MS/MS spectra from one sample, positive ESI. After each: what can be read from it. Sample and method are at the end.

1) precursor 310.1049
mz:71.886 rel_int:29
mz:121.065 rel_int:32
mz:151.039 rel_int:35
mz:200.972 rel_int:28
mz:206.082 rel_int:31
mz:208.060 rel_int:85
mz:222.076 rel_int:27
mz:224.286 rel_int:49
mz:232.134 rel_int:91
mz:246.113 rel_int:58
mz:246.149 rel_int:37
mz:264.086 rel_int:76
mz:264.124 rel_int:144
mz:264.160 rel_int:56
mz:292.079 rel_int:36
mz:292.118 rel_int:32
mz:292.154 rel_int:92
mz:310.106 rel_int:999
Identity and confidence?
Composition C16H17NNaO4+; not identified further. Another ion of the same compound would help confirm this. It comes off at 3.8 min.

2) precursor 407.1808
mz:74.097 rel_int:31
mz:86.097 rel_int:999 assignment:C5H12N+
mz:101.023 rel_int:68 assignment:C4H5O3+
mz:120.081 rel_int:262 assignment:C8H10N+
mz:132.102 rel_int:302 assignment:C6H14NO2+
mz:168.101 rel_int:34
mz:174.090 rel_int:40
mz:202.087 rel_int:268 assignment:C12H12NO2+
mz:219.919 rel_int:110
mz:230.082 rel_int:145 assignment:C13H12NO3+
mz:235.180 rel_int:61
mz:243.185 rel_int:69
mz:248.092 rel_int:42 assignment:C13H14NO4+
mz:303.336 rel_int:37
mz:338.396 rel_int:34
mz:375.967 rel_int:32
mz:389.282 rel_int:135
mz:407.175 rel_int:89
Annotation?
C20H27N2O7+; most likely C20H26N2O7 as [M+H]+. No structure assigned. Class: Carboxylic acids and derivatives. A better scan would help confirm this. It comes off at 3.8 min.

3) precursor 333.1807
mz:165.070 rel_int:63 assignment:C13H9+
mz:182.096 rel_int:999 assignment:C13H12N+
mz:210.091 rel_int:402
mz:221.127 rel_int:54
mz:242.117 rel_int:637 assignment:C15H16NO2+ (C3H9NO2 lost)
mz:287.081 rel_int:148
mz:287.147 rel_int:78
mz:303.329 rel_int:89
mz:315.077 rel_int:73
Identity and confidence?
Ion formula probably C18H25N2O4+. It comes off at 3.8 min.

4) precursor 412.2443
mz:70.066 rel_int:999 assignment:C4H8N+
mz:72.081 rel_int:15
mz:74.097 rel_int:41 assignment:C4H12N+
mz:86.097 rel_int:356 assignment:C5H12N+
mz:116.071 rel_int:307 assignment:C5H10NO2+
mz:140.071 rel_int:78 assignment:C7H10NO2+
mz:156.101 rel_int:62 assignment:C8H14NO2+
mz:168.065 rel_int:27
mz:168.102 rel_int:65 assignment:C9H14NO2+
mz:179.000 rel_int:12
mz:196.097 rel_int:18
mz:229.154 rel_int:193 assignment:C11H21N2O3+
mz:253.155 rel_int:19
mz:281.150 rel_int:16
mz:298.746 rel_int:13
mz:393.206 rel_int:14
Annotation?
[M+H]+ of C20H33N3O6; a weak lead is CCCNC(=O)C1OC1C(=O)NC(C(=O)N1CCCC1C(=O)OCC)C(C)CC or something close to it. It comes off at 3.8 min.

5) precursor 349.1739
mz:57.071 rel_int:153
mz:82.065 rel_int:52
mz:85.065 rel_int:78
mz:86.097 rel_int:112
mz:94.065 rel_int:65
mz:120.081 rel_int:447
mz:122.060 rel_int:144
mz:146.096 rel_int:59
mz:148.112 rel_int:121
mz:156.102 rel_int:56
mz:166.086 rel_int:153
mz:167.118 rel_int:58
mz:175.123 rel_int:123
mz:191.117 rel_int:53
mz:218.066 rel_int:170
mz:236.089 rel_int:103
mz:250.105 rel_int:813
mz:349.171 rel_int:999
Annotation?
Low-mass fragments fit 122.060 C7H8NO+, 120.081 C8H10N+, 94.065 C6H8N+, 86.097 C5H12N+, 85.065 C5H9O+, 82.065 C5H8N+. Possible markers: 120.081 (phenylalanine immonium). No confident formula. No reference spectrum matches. It comes off at 3.8 min.

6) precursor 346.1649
mz:103.039 rel_int:314 assignment:C4H7O3+
mz:120.066 rel_int:107 assignment:C4H10NO3+
mz:155.073 rel_int:180 assignment:C11H9N+•
mz:156.081 rel_int:190 assignment:C11H10N+
mz:168.081 rel_int:326 assignment:C12H10N+
mz:182.097 rel_int:109 assignment:C13H12N+
mz:198.128 rel_int:175 assignment:C14H16N+
mz:210.128 rel_int:415 assignment:C15H16N+
mz:212.144 rel_int:130 assignment:C15H18N+
mz:222.128 rel_int:167 assignment:C16H16N+
mz:240.138 rel_int:410 assignment:C16H18NO+
mz:244.134 rel_int:272 assignment:C15H18NO2+
mz:256.133 rel_int:999 assignment:C16H18NO2+ (C3H6O3 lost)
mz:268.133 rel_int:720 assignment:C17H18NO2+ (C2H6O3 lost)
mz:282.149 rel_int:308 assignment:C18H20NO2+ (CH2O2 + H2O lost)
mz:286.143 rel_int:476
mz:300.161 rel_int:228 assignment:C18H22NO3+ (CH2O2 lost)
mz:310.143 rel_int:146
What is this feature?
C19H24NO5+; most likely C19H23NO5 as [M+H]+. No structure assigned. It comes off at 3.8 min.

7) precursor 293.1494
mz:56.050 rel_int:46 assignment:C3H6N+
mz:67.055 rel_int:42 assignment:C5H7+
mz:69.071 rel_int:99 assignment:C5H9+
mz:79.055 rel_int:53 assignment:C6H7+
mz:81.070 rel_int:59 assignment:C6H9+
mz:95.086 rel_int:39
mz:106.065 rel_int:107 assignment:C7H8N+
mz:107.086 rel_int:43 assignment:C8H11+
mz:112.112 rel_int:283 assignment:C7H14N+
mz:122.060 rel_int:61 assignment:C7H8NO+
mz:134.060 rel_int:883 assignment:C8H8NO+
mz:162.055 rel_int:999 assignment:C9H8NO2+
mz:163.087 rel_int:243 assignment:C9H11N2O+
mz:179.082 rel_int:126 assignment:C9H11N2O2+
mz:191.081 rel_int:213 assignment:C10H11N2O2+
mz:219.149 rel_int:376 assignment:C13H19N2O+ (C2H2O3 lost)
mz:247.144 rel_int:896 assignment:C14H19N2O2+ (CH2O2 lost)
mz:275.201 rel_int:60
Which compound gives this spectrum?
C15H21N2O4+; most likely C15H20N2O4 as [M+H]+. No structure assigned. Class: Carboxylic acids and derivatives. It comes off at 3.8 min.

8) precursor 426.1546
mz:69.070 rel_int:139 assignment:C5H9+
mz:73.029 rel_int:117 assignment:C3H5O2+
mz:105.034 rel_int:133 assignment:C7H5O+
mz:120.081 rel_int:110 assignment:C8H10N+
mz:133.064 rel_int:99 assignment:C9H9O+
mz:141.069 rel_int:92 assignment:C11H9+
mz:143.049 rel_int:244 assignment:C10H7O+
mz:145.065 rel_int:114 assignment:C10H9O+
mz:149.070 rel_int:84
mz:165.066 rel_int:225
mz:169.065 rel_int:127 assignment:C12H9O+
mz:171.043 rel_int:89
mz:189.055 rel_int:999 assignment:C11H9O3+
mz:197.060 rel_int:115 assignment:C13H9O2+
mz:201.055 rel_int:128 assignment:C12H9O3+
mz:205.133 rel_int:82
mz:233.129 rel_int:662
mz:261.075 rel_int:192
Which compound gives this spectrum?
C23H24NO7+; most likely C23H23NO7 as [M+H]+. No structure assigned. It comes off at 3.8 min.

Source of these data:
Listed for the study as a whole: Botrytis cinerea, Bacillus subtilis
Acquired on: Q Exactive HF
Sample: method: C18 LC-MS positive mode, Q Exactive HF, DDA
Dataset: Botrytis-Bacillus - Interaction
